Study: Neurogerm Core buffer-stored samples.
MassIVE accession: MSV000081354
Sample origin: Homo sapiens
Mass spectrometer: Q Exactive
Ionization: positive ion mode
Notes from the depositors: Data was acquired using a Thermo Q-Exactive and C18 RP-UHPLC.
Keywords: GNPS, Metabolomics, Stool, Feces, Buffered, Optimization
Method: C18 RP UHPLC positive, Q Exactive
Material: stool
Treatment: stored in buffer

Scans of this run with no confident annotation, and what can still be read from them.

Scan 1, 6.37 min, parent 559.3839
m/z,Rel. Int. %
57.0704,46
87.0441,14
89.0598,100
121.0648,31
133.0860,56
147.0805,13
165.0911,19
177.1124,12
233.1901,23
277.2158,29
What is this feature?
Likely Anapoe-X-114, CC(C)(C)CC(C)(C)c1ccc(OCCOCCOCCOCCOCCOCCOCCOCCO)cc1 (C30H54O9, [M+H]+). Confidence 0.70.
Candidates for C30H54O9 [M+H]+, with the chance of each: Anapoe-X-114, CC(C)(C)CC(C)(C)c1ccc(OCCOCCOCCOCCOCCOCCOCCOCCO)cc1, p=0.70; not listed, p=0.30
Peaks: m/z 57.0704 C4H9+ (*C(C)(C)C); m/z 87.0441 C4H7O2+; m/z 89.0598 C4H9O2+ (*CCOCCO); m/z 121.0648 C8H9O+; m/z 133.0860 C6H13O3+ (*CCOCCOCCO); m/z 147.0805 C10H11O+; m/z 165.0911 C10H13O2+; m/z 177.1124 C8H17O4+ (*CCOCCOCCOCCO); m/z 233.1901 C16H25O+ (*CCOc1ccc(C(C)(C)CC(C)(C)C)cc1); m/z 277.2158 C18H29O2+ (*CCOCCOc1ccc(C(C)(C)CC(C)(C)C)cc1)

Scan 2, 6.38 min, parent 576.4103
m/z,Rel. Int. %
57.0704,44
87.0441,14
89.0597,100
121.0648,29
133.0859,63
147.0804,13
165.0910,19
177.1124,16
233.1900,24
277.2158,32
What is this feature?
Tentatively Anapoe-X-114, CC(C)(C)CC(C)(C)c1ccc(OCCOCCOCCOCCOCCOCCOCCOCCO)cc1 (C30H54O9, [M+NH4]+). Confidence 0.54.
Candidates for C30H54O9 [M+NH4]+, with the chance of each: Anapoe-X-114, CC(C)(C)CC(C)(C)c1ccc(OCCOCCOCCOCCOCCOCCOCCOCCO)cc1, p=0.54; CCCCCCCCc1ccc(OCCOCCOCCOCCOCCOCCOCCOCCO)cc1, p=0.11; not listed, p=0.35
Peaks: m/z 57.0704 C4H9+; m/z 87.0441 C4H7O2+; m/z 89.0597 C4H9O2+; m/z 121.0648 C8H9O+; m/z 133.0859 C6H13O3+; m/z 147.0804 C10H11O+; m/z 165.0910 C10H13O2+; m/z 177.1124 C8H17O4+; m/z 233.1900 C16H25O+; m/z 277.2158 C18H29O2+

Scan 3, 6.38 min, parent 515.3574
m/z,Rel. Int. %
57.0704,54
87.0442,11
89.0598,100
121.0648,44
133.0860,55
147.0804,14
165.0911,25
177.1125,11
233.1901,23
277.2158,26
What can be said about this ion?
Likely CC(C)(C)CC(C)(C)c1ccc(OCCOCCOCCOCCOCCOCCOCCO)cc1 (C28H50O8, [M+H]+). Confidence 0.72.
Candidates for C28H50O8 [M+H]+, with the chance of each: CC(C)(C)CC(C)(C)c1ccc(OCCOCCOCCOCCOCCOCCOCCO)cc1, p=0.72; not listed, p=0.28
Peaks: m/z 57.0704 C4H9+ (*C(C)(C)C); m/z 87.0442 C4H7O2+; m/z 121.0648 C8H9O+; m/z 147.0804 C10H11O+; m/z 165.0911 C10H13O2+; m/z 233.1901 C16H25O+ (*CCOc1ccc(C(C)(C)CC(C)(C)C)cc1); m/z 277.2158 C18H29O2+ (*CCOCCOc1ccc(C(C)(C)CC(C)(C)C)cc1)

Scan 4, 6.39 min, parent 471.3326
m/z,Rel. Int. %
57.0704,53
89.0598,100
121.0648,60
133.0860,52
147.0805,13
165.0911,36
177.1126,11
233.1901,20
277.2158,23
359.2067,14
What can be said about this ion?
Tentatively CC(C)(C)CC(C)(C)c1ccc(OCCOCCOCCOCCOCCOCCO)cc1 (C26H46O7, [M+H]+). Confidence 0.69.
Candidates for C26H46O7 [M+H]+, with the chance of each: CC(C)(C)CC(C)(C)c1ccc(OCCOCCOCCOCCOCCOCCO)cc1, p=0.69; not listed, p=0.31
Peaks: m/z 57.0704 C4H9+; m/z 121.0648 C8H9O+; m/z 147.0805 C10H11O+; m/z 165.0911 C10H13O2+; m/z 233.1901 C16H25O+; m/z 277.2158 C18H29O2+; m/z 359.2067 C18H31O7+

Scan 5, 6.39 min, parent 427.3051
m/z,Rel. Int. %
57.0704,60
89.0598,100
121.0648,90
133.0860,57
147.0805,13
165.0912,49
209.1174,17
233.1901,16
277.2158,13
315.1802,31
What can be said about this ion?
Tentatively CC(C)(C)CC(C)(C)c1ccc(OCCOCCOCCOCCOCCO)cc1 (C24H42O6, [M+H]+). Likely class: Benzene and substituted derivatives. Confidence 0.70.
Candidates for C24H42O6 [M+H]+, with the chance of each: CC(C)(C)CC(C)(C)c1ccc(OCCOCCOCCOCCOCCO)cc1, p=0.70; not listed, p=0.30
Peaks: m/z 57.0704 C4H9+; m/z 121.0648 C8H9O+; m/z 147.0805 C10H11O+; m/z 165.0912 C10H13O2+; m/z 209.1174 C12H17O3+; m/z 233.1901 C16H25O+; m/z 277.2158 C18H29O2+; m/z 315.1802 C16H27O6+

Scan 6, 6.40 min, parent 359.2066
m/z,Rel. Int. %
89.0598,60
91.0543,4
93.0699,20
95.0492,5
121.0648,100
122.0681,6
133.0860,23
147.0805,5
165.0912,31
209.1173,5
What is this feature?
Tentatively OCCOCCOCCOCCOCCOCCOc1ccccc1 (C18H30O7, [M+H]+). Confidence 0.68.
Candidates for C18H30O7 [M+H]+, with the chance of each: OCCOCCOCCOCCOCCOCCOc1ccccc1, p=0.68; not listed, p=0.32
Peaks: m/z 89.0598 C4H9O2+; m/z 91.0543 C7H7+; m/z 93.0699 C7H9+; m/z 95.0492 C6H7O+; m/z 121.0648 C8H9O+; m/z 133.0860 C6H13O3+; m/z 147.0805 C10H11O+; m/z 165.0912 C10H13O2+; m/z 209.1173 C12H17O3+

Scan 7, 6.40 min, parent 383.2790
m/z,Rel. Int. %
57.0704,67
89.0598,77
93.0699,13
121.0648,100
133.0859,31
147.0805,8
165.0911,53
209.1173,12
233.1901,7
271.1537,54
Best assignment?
Likely Triton X-45(n=4), CC(C)(C)CC(C)(C)c1ccc(OCCOCCOCCOCCO)cc1 (C22H38O5, [M+H]+). Confidence 0.77.
Candidates for C22H38O5 [M+H]+, with the chance of each: Triton X-45(n=4), CC(C)(C)CC(C)(C)c1ccc(OCCOCCOCCOCCO)cc1, p=0.77; not listed, p=0.23
Peaks: m/z 57.0704 C4H9+ (*C(C)(C)C); m/z 93.0699 C7H9+; m/z 121.0648 C8H9O+; m/z 147.0805 C10H11O+; m/z 165.0911 C10H13O2+; m/z 209.1173 C12H17O3+; m/z 233.1901 C16H25O+ (*CCOc1ccc(C(C)(C)CC(C)(C)C)cc1); m/z 271.1537 C14H23O5+ (*c1ccc(OCCOCCOCCOCCO)cc1)

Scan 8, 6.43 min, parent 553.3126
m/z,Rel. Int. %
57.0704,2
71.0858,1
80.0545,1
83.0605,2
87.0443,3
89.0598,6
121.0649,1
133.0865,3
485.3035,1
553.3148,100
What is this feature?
Tentatively CC(C)(C)CC(C)(C)c1ccc(OCCOCCOCCOCCOCCOCCOCCO)cc1 (C28H50O8, [M+K]+). Likely class: Benzene and substituted derivatives. This ion alone may not settle the call. Confidence 0.67.
Peaks: m/z 57.0704 C4H9+; m/z 71.0858 C5H11+; m/z 87.0443 C4H7O2+; m/z 121.0649 C8H9O+; m/z 553.3148 C28H50KO8+ precursor
